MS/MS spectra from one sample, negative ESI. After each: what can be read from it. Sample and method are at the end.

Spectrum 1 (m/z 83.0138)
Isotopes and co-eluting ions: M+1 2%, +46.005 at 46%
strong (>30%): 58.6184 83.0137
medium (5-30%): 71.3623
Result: Composition C4H3O2-; not identified further. This ion alone may not settle the call. Eluted at 1.0 min. CE 40.

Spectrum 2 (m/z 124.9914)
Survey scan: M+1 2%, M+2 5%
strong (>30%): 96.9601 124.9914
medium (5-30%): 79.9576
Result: Mass differences fit C2H4 to 96.9601. [M-H]- of C2H6O4S, probably Ethyl sulfate, CCOS(=O)(=O)O. Class: Organic sulfuric acids and derivatives. Eluted at 1.1 min. CE 40.
Candidates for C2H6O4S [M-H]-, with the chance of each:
Ethyl sulfate, CCOS(=O)(=O)O: 0.87
not listed: 0.13

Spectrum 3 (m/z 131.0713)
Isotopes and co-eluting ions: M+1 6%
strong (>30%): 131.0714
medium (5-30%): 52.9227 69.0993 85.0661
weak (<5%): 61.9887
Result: Mass differences fit CH2O2 to 85.0661. Composition C6H11O3-; not identified further. Eluted at 1.1 min. CE 40.

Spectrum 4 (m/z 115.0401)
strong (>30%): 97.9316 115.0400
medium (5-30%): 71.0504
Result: Mass differences fit CO2 to 71.0504. Likely formula C5H8O3 ([M-H]-, ion C5H7O3-). The spectrum may be mixed. Eluted at 1.1 min. CE 40.

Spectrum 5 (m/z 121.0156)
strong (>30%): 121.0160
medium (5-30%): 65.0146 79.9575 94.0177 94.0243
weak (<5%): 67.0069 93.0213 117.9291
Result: Mass differences fit CO to 93.0213. Ion formula probably C4HN4O-. The spectrum may be mixed. Eluted at 1.1 min. CE 40.

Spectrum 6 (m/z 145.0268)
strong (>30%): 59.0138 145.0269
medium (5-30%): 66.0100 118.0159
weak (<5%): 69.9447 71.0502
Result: Composition C5HN6-; not identified further. A better scan would help confirm this. The spectrum may be mixed. Eluted at 1.1 min. CE 40.

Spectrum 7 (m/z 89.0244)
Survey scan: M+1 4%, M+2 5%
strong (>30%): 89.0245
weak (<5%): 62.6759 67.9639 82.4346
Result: Composition C3H5O3-; not identified further. A better scan would help confirm this. Eluted at 1.1 min. CE 30.

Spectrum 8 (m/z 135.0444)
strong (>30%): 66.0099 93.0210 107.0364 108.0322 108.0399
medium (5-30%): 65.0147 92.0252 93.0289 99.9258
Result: Fragments with one fitting formula: 107.0364 C4H3N4-, 92.0252 C4H2N3-. Formula: undetermined. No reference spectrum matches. The spectrum may be mixed. Eluted at 1.1 min. CE 40.

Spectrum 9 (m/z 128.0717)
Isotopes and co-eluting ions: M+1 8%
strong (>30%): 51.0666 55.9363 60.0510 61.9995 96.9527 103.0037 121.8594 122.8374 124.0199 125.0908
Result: Ion formula probably C6H10NO2-. Eluted at 1.1 min. CE 40.

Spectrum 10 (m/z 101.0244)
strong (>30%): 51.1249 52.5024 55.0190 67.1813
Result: Mass differences fit CH2O2 to 55.0190. Composition C4H5O3-; not identified further. A better scan would help confirm this. The spectrum may be mixed. Eluted at 1.1 min. CE 40.

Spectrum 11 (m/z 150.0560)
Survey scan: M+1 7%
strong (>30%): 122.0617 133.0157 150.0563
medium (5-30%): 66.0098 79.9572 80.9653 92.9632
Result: Mass differences fit CO to 122.0617. Ion formula probably C8H8NO2-. Eluted at 1.1 min. CE 40.

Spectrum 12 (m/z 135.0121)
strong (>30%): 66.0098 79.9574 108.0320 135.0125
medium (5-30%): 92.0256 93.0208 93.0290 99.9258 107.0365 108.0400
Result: Likely formula C4H8O3S ([M-H]-, ion C4H7O3S-). The spectrum may be mixed. Eluted at 1.2 min. CE 40.

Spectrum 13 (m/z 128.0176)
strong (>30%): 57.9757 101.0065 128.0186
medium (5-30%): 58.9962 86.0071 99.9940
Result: Mass differences fit HCN to 101.0065. Formula: undetermined. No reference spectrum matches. The spectrum may be mixed. Eluted at 1.2 min. CE 40.

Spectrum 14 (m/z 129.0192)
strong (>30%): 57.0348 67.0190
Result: Fragment formulas: 67.0190 C4H3O-, 57.0348 C3H5O-. Composition C5H5O4-; not identified further. The spectrum may be mixed. Eluted at 1.2 min. CE 50.

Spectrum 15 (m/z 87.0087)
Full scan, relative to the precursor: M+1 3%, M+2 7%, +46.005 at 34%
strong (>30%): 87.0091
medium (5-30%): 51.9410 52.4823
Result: Ion formula probably C3H3O3-. This ion alone may not settle the call. Eluted at 1.2 min. CE 20.

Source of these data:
Mass spectrometer: Thermo Orbitrap Exploris 120
Sample: run type: pooled QC; material: Colon; chromatography: HILIC; Premier ZHILIC column (2.1 × 100 mm, 1.7 μm)
Study: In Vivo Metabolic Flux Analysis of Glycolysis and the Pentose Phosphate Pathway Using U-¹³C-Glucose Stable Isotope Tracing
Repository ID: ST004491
